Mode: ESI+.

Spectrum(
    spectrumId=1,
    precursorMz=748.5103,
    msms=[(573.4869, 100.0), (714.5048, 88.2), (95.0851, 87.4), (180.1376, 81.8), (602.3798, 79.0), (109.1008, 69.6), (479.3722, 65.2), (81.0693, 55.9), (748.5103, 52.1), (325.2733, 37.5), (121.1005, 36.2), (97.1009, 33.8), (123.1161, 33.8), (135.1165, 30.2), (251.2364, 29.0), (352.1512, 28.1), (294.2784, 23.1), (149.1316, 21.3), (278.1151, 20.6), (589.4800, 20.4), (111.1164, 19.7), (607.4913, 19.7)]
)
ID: A weak lead: PS 33:1, C39H74NO10P, [M+H]+. It comes off at 18.1 min.
Annotated peaks: 748.5103 = precursor | 607.4913 = C37H67O6+ | 602.3798 = C31H57NO8P+ | 589.4800 = C37H65O5+ | 573.4869 = C37H65O4+ | 479.3722 = C29H51O5+ | 352.1512 = C14H27NO7P+ | 325.2733 = C20H37O3+ | 294.2784 = C19H36NO+ | 278.1151 = C11H21NO5P+ | 251.2364 = C17H31O+ | 180.1376 = C11H18NO+ | 149.1316 = C11H17+ | 135.1165 = C10H15+ | 123.1161 = C9H15+ | 121.1005 = C9H13+ | 111.1164 = C8H15+ | 109.1008 = C8H13+ | 97.1009 = C7H13+ | 95.0851 = C7H11+ | 81.0693 = C6H9+

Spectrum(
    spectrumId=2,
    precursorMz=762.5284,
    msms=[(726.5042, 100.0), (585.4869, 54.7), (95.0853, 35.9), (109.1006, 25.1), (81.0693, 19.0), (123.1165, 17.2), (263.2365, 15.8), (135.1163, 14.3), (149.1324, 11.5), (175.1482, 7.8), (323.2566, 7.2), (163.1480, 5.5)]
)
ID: Losses from the precursor: 2 H2O to 726.5042. By mass alone: 163.1480 C12H19+, 149.1324 C11H17+, 135.1163 C10H15+, 123.1165 C9H15+, 109.1006 C8H13+, 95.0853 C7H11+, 81.0693 C6H9+. No confident formula. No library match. It comes off at 15.3 min.

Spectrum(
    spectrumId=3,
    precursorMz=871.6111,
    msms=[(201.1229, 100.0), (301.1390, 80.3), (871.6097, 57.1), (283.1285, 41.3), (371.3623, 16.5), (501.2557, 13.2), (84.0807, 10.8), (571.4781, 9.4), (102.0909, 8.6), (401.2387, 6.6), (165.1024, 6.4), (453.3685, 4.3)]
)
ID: Ion formula probably C44H83N6O11+. It comes off at 14.0 min.
Possible structures for C44H82N6O11 [M+H]+ (probability): CCCCCCCCCCCCCCCCC(=O)NCCCCCN(O)C(=O)CCC(=O)NCCCCCN(O)C(=O)CCC(=O)NCCCCCN(O)C(=O)CCC(=O)O (in silico): 0.15 | something else: 0.85
Annotated peaks: 871.6097 = precursor | 571.4781 = C31H63N4O5+ | 401.2387 = C18H33N4O6+ | 371.3623 = C22H47N2O2+ | 201.1229 = C9H17N2O3+ | 165.1024 = C9H13N2O+ | 102.0909 = C5H12NO+ | 84.0807 = C5H10N+

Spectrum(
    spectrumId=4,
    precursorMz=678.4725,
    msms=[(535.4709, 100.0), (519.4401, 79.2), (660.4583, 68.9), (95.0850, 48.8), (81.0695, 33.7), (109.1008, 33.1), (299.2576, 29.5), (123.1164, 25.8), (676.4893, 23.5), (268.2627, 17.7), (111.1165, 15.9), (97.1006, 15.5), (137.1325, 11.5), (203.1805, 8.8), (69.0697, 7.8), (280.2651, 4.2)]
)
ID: Ion formula probably C35H69NO9P+. The call may need more than this one scan. It comes off at 16.8 min.
Annotated peaks: 660.4583 = C35H67NO8P+ (loss of H2O) | 535.4709 = C34H63O4+ | 519.4401 = C33H59O4+ | 299.2576 = C18H35O3+ | 268.2627 = C17H34NO+ | 137.1325 = C10H17+ | 123.1164 = C9H15+ | 111.1165 = C8H15+ | 109.1008 = C8H13+ | 97.1006 = C7H13+ | 95.0850 = C7H11+ | 81.0695 = C6H9+ | 69.0697 = C5H9+

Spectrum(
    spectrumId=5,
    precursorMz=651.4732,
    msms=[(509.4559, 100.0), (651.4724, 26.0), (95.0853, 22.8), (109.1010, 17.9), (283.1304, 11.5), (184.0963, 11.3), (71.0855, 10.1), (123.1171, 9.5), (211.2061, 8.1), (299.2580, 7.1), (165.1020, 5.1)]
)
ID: By mass alone: 165.1020 C9H13N2O+, 123.1171 C9H15+, 109.1010 C8H13+, 95.0853 C7H11+, 71.0855 C5H11+. Candidate ion formulas, none certain: C40H63N2O5+, score 0.29. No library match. It comes off at 14.0 min.

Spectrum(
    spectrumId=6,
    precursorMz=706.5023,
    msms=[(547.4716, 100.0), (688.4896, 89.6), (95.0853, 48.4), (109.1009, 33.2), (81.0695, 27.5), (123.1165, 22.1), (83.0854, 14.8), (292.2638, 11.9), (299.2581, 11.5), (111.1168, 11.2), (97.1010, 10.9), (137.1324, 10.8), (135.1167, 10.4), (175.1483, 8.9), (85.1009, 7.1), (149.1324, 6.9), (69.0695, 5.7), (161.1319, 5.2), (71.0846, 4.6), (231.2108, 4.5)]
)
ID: Ion formula probably C39H73NNaO6S+. Another ion of the same compound would help confirm this. It comes off at 18.0 min.
Annotated peaks: 547.4716 = C35H63O4+ | 299.2581 = C18H35O3+ | 292.2638 = C19H34NO+ | 231.2108 = C17H27+ | 175.1483 = C13H19+ | 161.1319 = C12H17+ | 149.1324 = C11H17+ | 137.1324 = C10H17+ | 135.1167 = C10H15+ | 123.1165 = C9H15+ | 111.1168 = C8H15+ | 109.1009 = C8H13+ | 97.1010 = C7H13+ | 95.0853 = C7H11+ | 85.1009 = C6H13+ | 83.0854 = C6H11+ | 81.0695 = C6H9+ | 71.0846 = C5H11+ | 69.0695 = C5H9+

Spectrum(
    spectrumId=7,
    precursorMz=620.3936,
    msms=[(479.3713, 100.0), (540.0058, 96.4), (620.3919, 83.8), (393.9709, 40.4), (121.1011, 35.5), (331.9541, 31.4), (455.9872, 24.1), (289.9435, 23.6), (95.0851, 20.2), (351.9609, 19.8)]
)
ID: Ion formula C31H59NO9P+; adduct and structure open. It comes off at 15.0 min.

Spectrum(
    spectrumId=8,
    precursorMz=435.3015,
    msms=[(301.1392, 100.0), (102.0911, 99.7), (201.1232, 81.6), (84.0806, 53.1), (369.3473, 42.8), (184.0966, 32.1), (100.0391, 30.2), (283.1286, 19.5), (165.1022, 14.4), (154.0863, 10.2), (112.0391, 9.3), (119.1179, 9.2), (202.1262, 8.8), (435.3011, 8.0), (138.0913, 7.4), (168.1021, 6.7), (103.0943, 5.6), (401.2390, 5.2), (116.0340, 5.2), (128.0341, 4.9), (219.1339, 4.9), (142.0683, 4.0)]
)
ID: By mass alone: 168.1021 C9H14NO2+, 165.1022 C9H13N2O+, 154.0863 C8H12NO2+, 138.0913 C8H12NO+, 119.1179 C5H15N2O+, 116.0340 C4H6NO3+, 112.0391 C5H6NO2+, 102.0911 C5H12NO+, 100.0391 C4H6NO2+, 84.0806 C5H10N+. Possible markers: 84.0806 (lysine or pipecolate immonium). No confident formula. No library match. It comes off at 13.2 min.

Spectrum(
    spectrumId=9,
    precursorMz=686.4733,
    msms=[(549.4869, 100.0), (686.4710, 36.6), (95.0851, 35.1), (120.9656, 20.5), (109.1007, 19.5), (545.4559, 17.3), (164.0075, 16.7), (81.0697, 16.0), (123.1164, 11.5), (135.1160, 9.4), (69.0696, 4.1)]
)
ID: C35H70NNaO8P+; most likely C35H70NO8P as [M+Na]+. No structure assigned. Likely class: Glycerophospholipids. It comes off at 16.9 min.
Annotated peaks: 686.4710 = precursor | 164.0075 = C2H8NNaO4P+ | 135.1160 = C10H15+ | 123.1164 = C9H15+ | 109.1007 = C8H13+ | 95.0851 = C7H11+ | 81.0697 = C6H9+ | 69.0696 = C5H9+

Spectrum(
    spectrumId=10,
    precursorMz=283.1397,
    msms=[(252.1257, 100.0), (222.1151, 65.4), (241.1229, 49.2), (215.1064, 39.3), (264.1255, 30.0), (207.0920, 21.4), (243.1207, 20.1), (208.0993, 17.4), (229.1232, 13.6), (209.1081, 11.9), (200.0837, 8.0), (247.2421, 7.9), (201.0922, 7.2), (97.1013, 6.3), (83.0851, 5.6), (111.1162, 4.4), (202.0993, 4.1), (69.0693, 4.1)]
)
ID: Probably not a sample metabolite as such: calcium adduct ion, CaC12H25N3S+. It comes off at 15.9 min.

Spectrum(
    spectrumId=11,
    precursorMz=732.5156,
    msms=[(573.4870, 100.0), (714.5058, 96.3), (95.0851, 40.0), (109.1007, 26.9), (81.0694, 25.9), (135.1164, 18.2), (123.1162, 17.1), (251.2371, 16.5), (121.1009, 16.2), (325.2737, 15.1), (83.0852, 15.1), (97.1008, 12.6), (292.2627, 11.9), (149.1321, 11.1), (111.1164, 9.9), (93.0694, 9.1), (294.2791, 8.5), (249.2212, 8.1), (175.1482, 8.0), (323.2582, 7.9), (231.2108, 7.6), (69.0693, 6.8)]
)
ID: Ion formula probably C39H75NO9P+. It comes off at 18.3 min.
Annotated peaks: 714.5058 = C39H73NO8P+ (loss of H2O) | 573.4870 = C37H65O4+ | 325.2737 = C20H37O3+ | 323.2582 = C20H35O3+ | 294.2791 = C19H36NO+ | 292.2627 = C19H34NO+ | 251.2371 = C17H31O+ | 249.2212 = C17H29O+ | 231.2108 = C17H27+ | 175.1482 = C13H19+ | 149.1321 = C11H17+ | 135.1164 = C10H15+ | 123.1162 = C9H15+ | 121.1009 = C9H13+ | 111.1164 = C8H15+ | 109.1007 = C8H13+ | 97.1008 = C7H13+ | 95.0851 = C7H11+ | 93.0694 = C7H9+ | 83.0852 = C6H11+ | 81.0694 = C6H9+ | 69.0693 = C5H9+

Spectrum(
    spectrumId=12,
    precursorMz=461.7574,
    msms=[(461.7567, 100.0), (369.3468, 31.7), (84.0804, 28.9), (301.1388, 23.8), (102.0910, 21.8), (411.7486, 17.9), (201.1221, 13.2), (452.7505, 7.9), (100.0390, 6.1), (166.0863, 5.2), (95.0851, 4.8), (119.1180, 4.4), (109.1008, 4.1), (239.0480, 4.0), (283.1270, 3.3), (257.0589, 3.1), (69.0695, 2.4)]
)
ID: By mass alone: 166.0863 C9H12NO2+, 119.1180 C5H15N2O+, 109.1008 C8H13+, 102.0910 C5H12NO+, 100.0390 C4H6NO2+, 95.0851 C7H11+, 84.0804 C5H10N+, 69.0695 C5H9+. Possible markers: 84.0804 (lysine or pipecolate immonium). No confident formula. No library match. It comes off at 13.2 min.

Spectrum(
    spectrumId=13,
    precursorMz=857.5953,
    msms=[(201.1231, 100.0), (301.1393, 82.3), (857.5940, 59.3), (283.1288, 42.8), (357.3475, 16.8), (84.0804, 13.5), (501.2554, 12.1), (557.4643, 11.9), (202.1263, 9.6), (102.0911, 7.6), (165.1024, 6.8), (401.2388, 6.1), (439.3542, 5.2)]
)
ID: C43H81N6O11+; most likely C43H80N6O11 as [M+H]+. No structure assigned. It comes off at 13.5 min.
Possible structures for C43H80N6O11 [M+H]+ (probability): CCCCCCCCCCCCCCCC(=O)NCCCCCN(O)C(=O)CCC(=O)NCCCCCN(O)C(=O)CCC(=O)NCCCCCN(O)C(=O)CCC(=O)O (in silico): 0.17 | something else: 0.83
Annotated peaks: 857.5940 = precursor | 401.2388 = C18H33N4O6+ | 357.3475 = C21H45N2O2+ | 201.1231 = C9H17N2O3+ | 165.1024 = C9H13N2O+ | 102.0911 = C5H12NO+ | 84.0804 = C5H10N+

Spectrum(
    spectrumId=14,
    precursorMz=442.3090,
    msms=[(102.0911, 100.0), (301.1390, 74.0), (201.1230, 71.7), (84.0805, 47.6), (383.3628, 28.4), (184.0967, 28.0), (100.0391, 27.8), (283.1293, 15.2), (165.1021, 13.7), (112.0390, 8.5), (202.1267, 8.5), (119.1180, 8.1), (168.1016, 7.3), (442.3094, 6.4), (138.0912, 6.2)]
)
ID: By mass alone: 168.1016 C9H14NO2+, 165.1021 C9H13N2O+, 138.0912 C8H12NO+, 119.1180 C5H15N2O+, 112.0390 C5H6NO2+, 102.0911 C5H12NO+, 100.0391 C4H6NO2+, 84.0805 C5H10N+. Possible markers: 84.0805 (lysine or pipecolate immonium). No confident formula. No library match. It comes off at 13.8 min.

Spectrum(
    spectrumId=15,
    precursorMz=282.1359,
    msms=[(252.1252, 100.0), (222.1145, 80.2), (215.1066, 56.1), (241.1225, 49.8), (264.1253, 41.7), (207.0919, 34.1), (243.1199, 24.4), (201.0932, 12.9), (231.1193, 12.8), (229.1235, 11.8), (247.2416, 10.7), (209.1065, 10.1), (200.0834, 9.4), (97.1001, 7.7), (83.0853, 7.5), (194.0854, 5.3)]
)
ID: Losses from the precursor: H2O to 264.1253, CH2O to 252.1252, C2H4O2 to 222.1145. By mass alone: 83.0853 C6H11+. No confident formula. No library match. It comes off at 15.8 min.

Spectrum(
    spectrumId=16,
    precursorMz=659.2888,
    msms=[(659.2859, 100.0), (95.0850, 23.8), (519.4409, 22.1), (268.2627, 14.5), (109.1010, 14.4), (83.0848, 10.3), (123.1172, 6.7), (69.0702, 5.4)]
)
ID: By mass alone: 109.1010 C8H13+, 95.0850 C7H11+, 83.0848 C6H11+, 69.0702 C5H9+. No confident formula. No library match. It comes off at 16.7 min.

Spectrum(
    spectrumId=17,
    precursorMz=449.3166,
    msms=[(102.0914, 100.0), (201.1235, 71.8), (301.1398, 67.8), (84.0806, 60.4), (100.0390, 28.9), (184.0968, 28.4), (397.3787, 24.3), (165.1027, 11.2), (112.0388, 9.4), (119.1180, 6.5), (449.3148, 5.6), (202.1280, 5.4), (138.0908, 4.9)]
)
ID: By mass alone: 119.1180 C5H15N2O+, 112.0388 C5H6NO2+, 102.0914 C5H12NO+, 100.0390 C4H6NO2+, 84.0806 C5H10N+. Possible markers: 84.0806 (lysine or pipecolate immonium). No confident formula. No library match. It comes off at 14.3 min.

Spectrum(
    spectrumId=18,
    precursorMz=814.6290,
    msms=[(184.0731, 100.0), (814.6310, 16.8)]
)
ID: C46H89NO8P+; most likely C46H88NO8P as [M+H]+. No structure assigned. Likely class: Glycerophospholipids. A better scan would help confirm this. It comes off at 16.7 min.
Annotated peaks: 814.6310 = precursor | 184.0731 = C5H15NO4P+

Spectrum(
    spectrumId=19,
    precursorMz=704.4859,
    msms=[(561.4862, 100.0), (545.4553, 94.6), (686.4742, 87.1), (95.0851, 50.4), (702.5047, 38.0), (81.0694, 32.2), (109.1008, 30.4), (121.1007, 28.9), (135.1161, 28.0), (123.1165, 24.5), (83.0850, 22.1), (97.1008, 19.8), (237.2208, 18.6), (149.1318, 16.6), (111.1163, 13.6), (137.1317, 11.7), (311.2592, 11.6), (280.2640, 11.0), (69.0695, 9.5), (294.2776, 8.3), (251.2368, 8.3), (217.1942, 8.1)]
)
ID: A weak lead: PE 32:2;O, C37H70NO9P, [M+H]+. It comes off at 16.9 min.
Annotated peaks: 686.4742 = C37H69NO8P+ (loss of H2O) | 561.4862 = C36H65O4+ | 545.4553 = C35H61O4+ | 311.2592 = C22H33N+• | 294.2776 = C19H36NO+ | 251.2368 = C17H31O+ | 237.2208 = C16H29O+ | 217.1942 = C16H25+ | 149.1318 = C11H17+ | 137.1317 = C10H17+ | 135.1161 = C10H15+ | 123.1165 = C9H15+ | 121.1007 = C9H13+ | 111.1163 = C8H15+ | 109.1008 = C8H13+ | 97.1008 = C7H13+ | 95.0851 = C7H11+ | 83.0850 = C6H11+ | 81.0694 = C6H9+ | 69.0695 = C5H9+

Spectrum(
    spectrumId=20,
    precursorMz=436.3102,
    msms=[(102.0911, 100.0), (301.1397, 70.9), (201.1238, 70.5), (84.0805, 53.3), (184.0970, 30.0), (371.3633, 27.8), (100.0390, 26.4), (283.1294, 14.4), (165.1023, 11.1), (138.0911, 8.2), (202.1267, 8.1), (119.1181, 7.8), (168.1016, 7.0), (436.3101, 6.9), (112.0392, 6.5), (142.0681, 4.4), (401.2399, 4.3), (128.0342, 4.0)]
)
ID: By mass alone: 165.1023 C9H13N2O+, 138.0911 C8H12NO+, 119.1181 C5H15N2O+, 112.0392 C5H6NO2+, 102.0911 C5H12NO+, 100.0390 C4H6NO2+, 84.0805 C5H10N+. Possible markers: 84.0805 (lysine or pipecolate immonium). No confident formula. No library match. It comes off at 14.0 min.

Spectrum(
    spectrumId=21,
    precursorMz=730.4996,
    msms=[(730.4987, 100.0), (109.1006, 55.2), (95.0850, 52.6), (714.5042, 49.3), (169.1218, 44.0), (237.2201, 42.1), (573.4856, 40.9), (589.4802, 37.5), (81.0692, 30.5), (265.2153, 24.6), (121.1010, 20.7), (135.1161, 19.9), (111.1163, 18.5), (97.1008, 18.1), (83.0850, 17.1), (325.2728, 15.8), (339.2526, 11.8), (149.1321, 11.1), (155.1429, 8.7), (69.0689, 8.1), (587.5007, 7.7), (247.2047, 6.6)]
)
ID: Probably PE 34:3;O, C39H72NO9P, as [M+H]+. It comes off at 18.5 min.
Annotated peaks: 730.4987 = precursor | 589.4802 = C37H65O5+ | 587.5007 = C38H67O4+ | 573.4856 = C37H65O4+ | 339.2526 = C20H35O4+ | 325.2728 = C20H37O3+ | 265.2153 = C17H29O2+ | 247.2047 = C17H27O+ | 237.2201 = C16H29O+ | 169.1218 = C10H17O2+ | 155.1429 = C10H19O+ | 149.1321 = C11H17+ | 135.1161 = C10H15+ | 121.1010 = C9H13+ | 111.1163 = C8H15+ | 109.1006 = C8H13+ | 97.1008 = C7H13+ | 95.0850 = C7H11+ | 83.0850 = C6H11+ | 81.0692 = C6H9+ | 69.0689 = C5H9+

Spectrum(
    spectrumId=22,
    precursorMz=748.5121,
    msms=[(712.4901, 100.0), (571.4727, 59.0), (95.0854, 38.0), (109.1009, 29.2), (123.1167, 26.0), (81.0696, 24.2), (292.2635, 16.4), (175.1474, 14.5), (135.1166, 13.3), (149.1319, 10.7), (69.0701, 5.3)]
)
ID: Losses from the precursor: 2 H2O to 712.4901. Candidate ion formulas, none certain: C39H75NO10P+, score 0.78. The first would be C39H74NO10P as [M+H]+. If C39H75NO10P+: assigned ions: 712.4901 C39H71NO8P+, 571.4727 C37H63O4+, 292.2635 C19H34NO+, 175.1474 C13H19+, 149.1319 C11H17+, 135.1166 C10H15+, 123.1167 C9H15+, 109.1009 C8H13+, 95.0854 C7H11+, 81.0696 C6H9+, 69.0701 C5H9+. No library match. It comes off at 14.8 min.

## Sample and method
Organism: Pleionea
MS platform: impact II
Sample metadata: extract: Lyophilized; strain: CnH1-48; medium: broth
Data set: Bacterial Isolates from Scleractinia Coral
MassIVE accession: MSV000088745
